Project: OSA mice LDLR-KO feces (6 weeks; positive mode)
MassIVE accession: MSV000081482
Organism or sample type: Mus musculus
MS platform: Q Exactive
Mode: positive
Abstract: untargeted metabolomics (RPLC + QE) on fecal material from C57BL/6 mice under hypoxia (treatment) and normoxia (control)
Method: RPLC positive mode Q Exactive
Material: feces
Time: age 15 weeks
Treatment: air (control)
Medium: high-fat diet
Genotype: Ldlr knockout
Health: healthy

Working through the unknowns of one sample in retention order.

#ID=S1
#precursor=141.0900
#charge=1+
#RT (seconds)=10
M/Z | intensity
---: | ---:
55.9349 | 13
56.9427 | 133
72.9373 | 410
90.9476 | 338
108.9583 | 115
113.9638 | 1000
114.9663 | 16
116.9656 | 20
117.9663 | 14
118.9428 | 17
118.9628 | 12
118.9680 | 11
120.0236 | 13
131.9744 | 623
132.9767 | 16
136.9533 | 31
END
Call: Likely formula C8H12O2 ([M+H]+, ion C8H13O2+). Much of the strong signal is not assigned to this ion.

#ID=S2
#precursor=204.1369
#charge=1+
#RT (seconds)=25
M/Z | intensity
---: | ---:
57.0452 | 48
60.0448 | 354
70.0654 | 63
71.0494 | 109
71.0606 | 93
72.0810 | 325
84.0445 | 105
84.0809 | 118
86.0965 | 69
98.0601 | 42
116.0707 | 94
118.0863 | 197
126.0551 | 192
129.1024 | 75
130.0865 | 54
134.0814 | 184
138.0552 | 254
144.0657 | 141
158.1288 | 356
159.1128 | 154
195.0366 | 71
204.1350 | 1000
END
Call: Fragments with one fitting formula: 86.0965 C5H12N+, 84.0809 C5H10N+, 84.0445 C4H6NO+, 72.0810 C4H10N+, 70.0654 C4H8N+, 60.0448 C2H6NO+.

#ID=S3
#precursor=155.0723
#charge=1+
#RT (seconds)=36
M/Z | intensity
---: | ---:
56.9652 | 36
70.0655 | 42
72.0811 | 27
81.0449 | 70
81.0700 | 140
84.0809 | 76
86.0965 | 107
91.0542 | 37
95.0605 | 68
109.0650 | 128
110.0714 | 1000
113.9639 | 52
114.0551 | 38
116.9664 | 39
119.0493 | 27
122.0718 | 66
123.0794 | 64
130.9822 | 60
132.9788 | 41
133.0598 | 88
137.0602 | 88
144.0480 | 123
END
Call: Fragments with one fitting formula: 81.0700 C6H9+.

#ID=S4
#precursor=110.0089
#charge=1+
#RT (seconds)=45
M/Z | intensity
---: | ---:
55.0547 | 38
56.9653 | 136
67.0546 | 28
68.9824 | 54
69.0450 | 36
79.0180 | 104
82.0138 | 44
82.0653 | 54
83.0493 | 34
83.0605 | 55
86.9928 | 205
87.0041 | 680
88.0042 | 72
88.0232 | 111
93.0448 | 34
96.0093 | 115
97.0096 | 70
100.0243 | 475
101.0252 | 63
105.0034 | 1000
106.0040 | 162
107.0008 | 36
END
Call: Probably not a sample metabolite as such: magnesium adduct ion, MgC3H4NO2+. Confidence 0.94.

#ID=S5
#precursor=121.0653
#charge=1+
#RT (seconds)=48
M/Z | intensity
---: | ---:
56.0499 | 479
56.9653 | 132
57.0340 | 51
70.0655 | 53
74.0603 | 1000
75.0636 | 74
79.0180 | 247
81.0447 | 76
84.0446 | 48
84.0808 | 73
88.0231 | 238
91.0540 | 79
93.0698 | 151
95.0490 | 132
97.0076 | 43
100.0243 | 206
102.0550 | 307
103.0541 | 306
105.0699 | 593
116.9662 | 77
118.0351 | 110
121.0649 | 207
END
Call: Composition C8H9O+; not identified further.

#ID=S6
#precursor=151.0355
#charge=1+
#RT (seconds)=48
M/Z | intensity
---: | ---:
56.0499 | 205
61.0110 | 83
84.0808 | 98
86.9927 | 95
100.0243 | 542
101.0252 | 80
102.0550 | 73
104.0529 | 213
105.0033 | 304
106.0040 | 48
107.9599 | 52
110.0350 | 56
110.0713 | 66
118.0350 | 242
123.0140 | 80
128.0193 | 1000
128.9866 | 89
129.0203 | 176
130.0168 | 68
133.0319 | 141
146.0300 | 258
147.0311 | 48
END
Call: Probably not a sample metabolite as such: magnesium adduct ion, MgC5H7N2O2+. Confidence 0.79.

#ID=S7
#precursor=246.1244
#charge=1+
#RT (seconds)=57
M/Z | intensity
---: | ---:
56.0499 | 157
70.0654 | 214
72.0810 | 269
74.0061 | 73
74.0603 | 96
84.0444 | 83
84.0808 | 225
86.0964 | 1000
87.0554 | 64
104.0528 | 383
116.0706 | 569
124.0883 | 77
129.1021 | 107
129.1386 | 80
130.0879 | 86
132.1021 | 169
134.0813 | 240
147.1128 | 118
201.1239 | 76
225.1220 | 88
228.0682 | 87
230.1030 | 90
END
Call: Fragments with one fitting formula: 116.0706 C5H10NO2+, 87.0554 C3H7N2O+, 86.0964 C5H12N+, 84.0808 C5H10N+, 84.0444 C4H6NO+, 74.0603 C3H8NO+, 72.0810 C4H10N+, 70.0654 C4H8N+, 56.0499 C3H6N+.

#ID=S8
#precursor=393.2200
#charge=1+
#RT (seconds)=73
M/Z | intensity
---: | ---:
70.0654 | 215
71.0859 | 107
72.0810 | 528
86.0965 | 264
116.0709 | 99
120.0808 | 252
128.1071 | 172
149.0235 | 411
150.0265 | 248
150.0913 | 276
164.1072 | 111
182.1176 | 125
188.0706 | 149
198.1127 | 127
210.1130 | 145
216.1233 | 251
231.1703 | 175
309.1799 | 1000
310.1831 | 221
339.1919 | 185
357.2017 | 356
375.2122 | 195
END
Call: Tentative composition C17H33N2O8+. A better scan would help confirm this. Confidence 0.68.
Peak formulas, by exact mass: 375.2122 C17H31N2O7+; 357.2017 C17H29N2O6+; 339.1919 C17H27N2O5+; 309.1799 C16H25N2O4+; 231.1703 C11H23N2O3+; 216.1233 C10H18NO4+; 210.1130 C11H16NO3+; 198.1127 C10H16NO3+; 188.0706 C11H10NO2+; 182.1176 C10H16NO2+; 164.1072 C10H14NO+; 150.0913 C9H12NO+; 149.0235 C8H5O3+; 128.1071 C7H14NO+; 120.0808 C8H10N+; 116.0709 C5H10NO2+; 86.0965 C5H12N+; 72.0810 C4H10N+; 71.0859 C5H11+; 70.0654 C4H8N+

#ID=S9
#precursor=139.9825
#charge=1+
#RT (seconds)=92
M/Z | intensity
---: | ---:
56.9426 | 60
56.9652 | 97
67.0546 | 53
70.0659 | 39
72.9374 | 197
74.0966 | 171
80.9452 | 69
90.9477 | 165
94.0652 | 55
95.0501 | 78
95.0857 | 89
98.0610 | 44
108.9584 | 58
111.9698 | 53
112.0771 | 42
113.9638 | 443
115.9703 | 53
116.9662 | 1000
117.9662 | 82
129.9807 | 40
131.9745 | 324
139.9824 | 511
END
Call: Likely inorganic or metal-containing ion. Confidence 0.80.

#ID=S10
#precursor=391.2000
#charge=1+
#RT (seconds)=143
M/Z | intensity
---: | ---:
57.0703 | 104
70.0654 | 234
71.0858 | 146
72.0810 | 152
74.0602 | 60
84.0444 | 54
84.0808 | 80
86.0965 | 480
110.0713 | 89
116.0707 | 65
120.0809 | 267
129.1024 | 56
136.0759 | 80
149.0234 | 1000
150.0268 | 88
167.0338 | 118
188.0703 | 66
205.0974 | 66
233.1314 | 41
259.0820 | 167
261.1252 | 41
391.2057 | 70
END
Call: Fragments with one fitting formula: 120.0809 C8H10N+, 116.0707 C5H10NO2+, 86.0965 C5H12N+, 84.0808 C5H10N+, 84.0444 C4H6NO+, 74.0602 C3H8NO+, 72.0810 C4H10N+, 71.0858 C5H11+, 70.0654 C4H8N+, 57.0703 C4H9+.

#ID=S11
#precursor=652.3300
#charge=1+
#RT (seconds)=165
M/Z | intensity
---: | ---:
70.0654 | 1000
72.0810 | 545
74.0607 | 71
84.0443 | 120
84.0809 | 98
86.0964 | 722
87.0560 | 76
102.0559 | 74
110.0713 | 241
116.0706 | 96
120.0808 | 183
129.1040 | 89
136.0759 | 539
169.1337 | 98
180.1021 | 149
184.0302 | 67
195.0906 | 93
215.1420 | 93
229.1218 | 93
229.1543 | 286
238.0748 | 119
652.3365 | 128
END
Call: Tentative composition C29H51KN5O9+. This ion alone may not settle the call. Confidence 0.56.
Peak formulas, by exact mass: 652.3365 C29H51KN5O9+ (precursor); 238.0748 C12H13KN3+; 229.1543 C11H21N2O3+; 180.1021 C10H14NO2+; 169.1337 C9H17N2O+; 136.0759 C8H10NO+; 120.0808 C8H10N+; 116.0706 C5H10NO2+; 110.0713 C5H8N3+; 102.0559 C4H8NO2+; 87.0560 C3H7N2O+; 86.0964 C5H12N+; 84.0809 C5H10N+; 84.0443 C4H6NO+; 74.0607 C3H8NO+; 72.0810 C4H10N+; 70.0654 C4H8N+

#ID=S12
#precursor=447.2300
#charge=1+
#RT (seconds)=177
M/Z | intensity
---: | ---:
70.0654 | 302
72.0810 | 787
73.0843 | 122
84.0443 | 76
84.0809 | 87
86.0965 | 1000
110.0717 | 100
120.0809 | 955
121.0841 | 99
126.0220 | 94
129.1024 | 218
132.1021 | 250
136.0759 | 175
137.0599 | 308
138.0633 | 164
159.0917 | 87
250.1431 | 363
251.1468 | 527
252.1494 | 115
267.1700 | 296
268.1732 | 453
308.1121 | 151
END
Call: Tentative formulas, best first: C19H32N6NaO5+ (97% of fragment height); C24H35N2O4S+ (90% of fragment height). Fragments with one fitting formula: 159.0917 C10H11N2+, 120.0809 C8H10N+, 86.0965 C5H12N+, 84.0809 C5H10N+, 84.0443 C4H6NO+, 72.0810 C4H10N+, 70.0654 C4H8N+.

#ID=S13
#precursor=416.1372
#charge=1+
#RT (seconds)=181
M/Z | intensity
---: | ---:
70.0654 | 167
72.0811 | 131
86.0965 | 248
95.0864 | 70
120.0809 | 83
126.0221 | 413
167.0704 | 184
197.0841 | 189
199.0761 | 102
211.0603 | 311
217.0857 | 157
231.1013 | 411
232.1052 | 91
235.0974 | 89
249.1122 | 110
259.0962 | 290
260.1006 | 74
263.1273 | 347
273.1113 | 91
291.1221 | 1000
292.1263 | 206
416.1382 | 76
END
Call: Likely formula C18H25NO8S ([M+H]+, ion C18H26NO8S+). Confidence 0.78.
Peak formulas, by exact mass: 416.1382 C18H26NO8S+ (precursor); 291.1221 C16H19O5+; 273.1113 C16H17O4+; 263.1273 C15H19O4+; 259.0962 C15H15O4+; 249.1122 C14H17O4+; 235.0974 C13H15O4+; 231.1013 C14H15O3+; 217.0857 C13H13O3+; 211.0603 C10H11O5+; 199.0761 C13H11O2+; 197.0841 C7H17O4S+; 167.0704 C9H11O3+; 126.0221 C2H8NO3S+; 120.0809 C8H10N+; 95.0864 C7H11+; 86.0965 C5H12N+; 72.0811 C4H10N+; 70.0654 C4H8N+
Possible structures for C18H25NO8S [M+H]+ (probability): 0.21 COC1=C(OC)C(=O)C(CC=C(C)CCC(=O)NCCS(=O)(=O)O)=C(C)C1=O (in silico); 0.79 other

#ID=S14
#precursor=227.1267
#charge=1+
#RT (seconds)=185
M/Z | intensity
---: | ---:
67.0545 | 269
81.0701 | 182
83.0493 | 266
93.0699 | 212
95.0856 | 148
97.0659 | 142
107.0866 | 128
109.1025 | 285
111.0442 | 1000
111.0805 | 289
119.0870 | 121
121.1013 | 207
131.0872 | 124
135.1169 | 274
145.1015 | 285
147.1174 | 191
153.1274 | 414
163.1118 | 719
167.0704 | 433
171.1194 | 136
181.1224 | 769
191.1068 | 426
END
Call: Precursor loses 2 H2O to 191.1068, CH2O2 to 181.1224, CH2O2 + H2O to 163.1118, C2H2O3 to 153.1274. Fragments with one fitting formula: 147.1174 C11H15+, 135.1169 C10H15+, 121.1013 C9H13+, 95.0856 C7H11+, 93.0699 C7H9+, 81.0701 C6H9+, 67.0545 C5H7+.

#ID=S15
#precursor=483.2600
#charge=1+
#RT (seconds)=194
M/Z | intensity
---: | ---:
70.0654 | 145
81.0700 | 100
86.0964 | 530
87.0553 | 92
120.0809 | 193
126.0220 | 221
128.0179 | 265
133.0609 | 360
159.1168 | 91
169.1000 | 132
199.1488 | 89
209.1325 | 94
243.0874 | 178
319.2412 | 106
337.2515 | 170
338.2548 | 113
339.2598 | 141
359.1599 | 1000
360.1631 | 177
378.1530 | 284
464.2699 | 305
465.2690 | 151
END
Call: Fragments with one fitting formula: 159.1168 C12H15+, 120.0809 C8H10N+, 87.0553 C3H7N2O+, 86.0964 C5H12N+, 81.0700 C6H9+, 70.0654 C4H8N+.

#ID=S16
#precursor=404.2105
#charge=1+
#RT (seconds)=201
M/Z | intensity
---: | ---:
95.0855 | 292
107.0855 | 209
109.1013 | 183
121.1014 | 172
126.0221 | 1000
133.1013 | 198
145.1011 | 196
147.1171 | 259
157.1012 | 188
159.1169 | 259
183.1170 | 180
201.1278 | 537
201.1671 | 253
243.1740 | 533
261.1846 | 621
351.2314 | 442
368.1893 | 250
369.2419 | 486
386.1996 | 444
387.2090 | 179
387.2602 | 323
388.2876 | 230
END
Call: Tentative composition C19H34NO6S+. Confidence 0.55.
Peak formulas, by exact mass: 387.2090 C19H33NO5S+•; 386.1996 C19H32NO5S+; 368.1893 C19H30NO4S+; 261.1846 C17H25O2+; 243.1740 C17H23O+; 201.1671 C12H25S+; 201.1278 C14H17O+; 183.1170 C14H15+; 159.1169 C12H15+; 157.1012 C12H13+; 147.1171 C11H15+; 145.1011 C11H13+; 133.1013 C10H13+; 126.0221 C2H8NO3S+; 121.1014 C9H13+; 109.1013 C8H13+; 107.0855 C8H11+; 95.0855 C7H11+

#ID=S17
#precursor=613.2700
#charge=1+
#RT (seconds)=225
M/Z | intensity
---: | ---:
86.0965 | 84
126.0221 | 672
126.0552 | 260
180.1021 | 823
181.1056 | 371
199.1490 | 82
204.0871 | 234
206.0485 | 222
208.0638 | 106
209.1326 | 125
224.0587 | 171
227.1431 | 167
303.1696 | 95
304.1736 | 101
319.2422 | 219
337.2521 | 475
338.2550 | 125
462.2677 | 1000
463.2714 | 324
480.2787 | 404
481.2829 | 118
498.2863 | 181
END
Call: Fragments with one fitting formula: 86.0965 C5H12N+.

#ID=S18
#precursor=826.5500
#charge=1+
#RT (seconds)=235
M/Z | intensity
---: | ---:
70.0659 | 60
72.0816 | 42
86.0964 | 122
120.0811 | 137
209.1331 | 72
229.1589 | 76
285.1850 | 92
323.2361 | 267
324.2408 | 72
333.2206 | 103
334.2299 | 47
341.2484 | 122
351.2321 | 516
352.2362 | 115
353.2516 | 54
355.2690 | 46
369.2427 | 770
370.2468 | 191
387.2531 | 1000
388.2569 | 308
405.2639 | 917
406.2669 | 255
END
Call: Likely formula C24H36O5 ([2M+NH4]+, ion C48H76NO10+). Class: Steroids and steroid derivatives. This ion alone may not settle the call. Confidence 0.75.
Peak formulas, by exact mass: 405.2639 C24H37O5+; 387.2531 C24H35O4+; 369.2427 C24H33O3+; 353.2516 C17H37O7+; 351.2321 C24H31O2+; 341.2484 C23H33O2+; 333.2206 C24H29O+; 323.2361 C23H31O+; 285.1850 C19H25O2+; 229.1589 C16H21O+; 209.1331 C16H17+; 120.0811 C8H10N+; 86.0964 C5H12N+; 72.0816 C4H10N+; 70.0659 C4H8N+

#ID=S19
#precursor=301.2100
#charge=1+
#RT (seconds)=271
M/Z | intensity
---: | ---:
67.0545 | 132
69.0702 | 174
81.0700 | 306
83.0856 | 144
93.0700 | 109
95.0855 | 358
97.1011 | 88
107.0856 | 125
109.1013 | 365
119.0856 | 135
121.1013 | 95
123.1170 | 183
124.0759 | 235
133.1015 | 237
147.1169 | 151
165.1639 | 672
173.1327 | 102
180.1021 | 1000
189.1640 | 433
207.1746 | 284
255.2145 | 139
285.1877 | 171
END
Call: Tentative formulas, best first: C15H29N2O4+ (82% of fragment height). Fragments with one fitting formula: 165.1639 C12H21+, 121.1013 C9H13+, 109.1013 C8H13+, 107.0856 C8H11+, 97.1011 C7H13+, 95.0855 C7H11+, 93.0700 C7H9+, 83.0856 C6H11+, 81.0700 C6H9+, 69.0702 C5H9+, 67.0545 C5H7+.

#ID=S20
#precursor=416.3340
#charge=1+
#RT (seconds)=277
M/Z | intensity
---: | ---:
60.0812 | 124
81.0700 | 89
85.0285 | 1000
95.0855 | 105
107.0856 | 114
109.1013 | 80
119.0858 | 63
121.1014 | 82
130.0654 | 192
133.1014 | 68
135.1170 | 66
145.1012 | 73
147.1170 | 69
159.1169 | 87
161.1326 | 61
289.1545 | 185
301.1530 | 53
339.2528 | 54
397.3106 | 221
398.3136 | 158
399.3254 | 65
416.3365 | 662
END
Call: Tentative composition C23H46NO5+. A better scan would help confirm this. Confidence 0.70.
Peak formulas, by exact mass: 416.3365 C23H46NO5+ (precursor); 339.2528 C20H35O4+; 161.1326 C12H17+; 159.1169 C12H15+; 147.1170 C11H15+; 145.1012 C11H13+; 135.1170 C10H15+; 133.1014 C10H13+; 130.0654 C9H8N+; 121.1014 C9H13+; 119.0858 C9H11+; 109.1013 C8H13+; 107.0856 C8H11+; 95.0855 C7H11+; 85.0285 C4H5O2+; 81.0700 C6H9+; 60.0812 C3H10N+

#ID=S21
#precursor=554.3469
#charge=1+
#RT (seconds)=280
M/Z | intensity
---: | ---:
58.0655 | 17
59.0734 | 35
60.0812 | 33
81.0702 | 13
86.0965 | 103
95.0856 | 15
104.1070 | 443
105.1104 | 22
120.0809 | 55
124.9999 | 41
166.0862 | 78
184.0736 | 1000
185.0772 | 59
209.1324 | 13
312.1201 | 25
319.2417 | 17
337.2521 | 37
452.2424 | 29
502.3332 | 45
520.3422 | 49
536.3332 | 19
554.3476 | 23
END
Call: Tentatively the lipid PC 18:0;O (C26H52NO9P, [M+H]+). Confidence 0.90.
Peak formulas, by exact mass: 554.3476 C26H53NO9P+ (precursor); 184.0736 C5H15NO4P+; 166.0862 C9H12NO2+; 124.9999 C2H6O4P+; 120.0809 C8H10N+; 104.1070 C5H14NO+; 86.0965 C5H12N+

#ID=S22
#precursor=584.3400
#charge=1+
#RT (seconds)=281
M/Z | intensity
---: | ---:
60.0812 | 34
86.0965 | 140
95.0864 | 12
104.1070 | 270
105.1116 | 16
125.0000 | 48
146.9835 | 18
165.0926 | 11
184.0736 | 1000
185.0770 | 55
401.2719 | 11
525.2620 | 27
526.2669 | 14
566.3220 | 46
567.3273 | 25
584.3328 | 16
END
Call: Tentatively the lipid LPC 22:6;O (C30H50NO8P, [M+H]+). Confidence 0.58.
Peak formulas, by exact mass: 584.3328 C30H51NO8P+ (precursor); 566.3220 C30H49NO7P+; 184.0736 C5H15NO4P+; 125.0000 C2H6O4P+; 104.1070 C5H14NO+; 86.0965 C5H12N+
